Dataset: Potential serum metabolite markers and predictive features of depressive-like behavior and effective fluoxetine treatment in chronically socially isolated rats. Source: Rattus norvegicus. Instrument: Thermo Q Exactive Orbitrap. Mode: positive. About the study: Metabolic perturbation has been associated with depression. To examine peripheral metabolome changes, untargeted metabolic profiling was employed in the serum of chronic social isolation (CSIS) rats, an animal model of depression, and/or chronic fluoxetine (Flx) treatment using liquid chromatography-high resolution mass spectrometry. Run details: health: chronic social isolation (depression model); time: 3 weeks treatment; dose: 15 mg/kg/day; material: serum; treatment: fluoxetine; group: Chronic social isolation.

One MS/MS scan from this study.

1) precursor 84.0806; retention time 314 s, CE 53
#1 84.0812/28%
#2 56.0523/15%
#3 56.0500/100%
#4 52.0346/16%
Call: C5H10N+; most likely C5H9N as [M+H]+. No structure assigned. The spectrum may be mixed.
Possible structures for C5H9N [M+H]+ (probability): 2-Methylbutyronitrile, CCC(C)C#N (0.14); not listed (0.86)
Peaks: m/z 56.0500 C3H6N+ loss of C2H4; m/z 84.0812 precursor
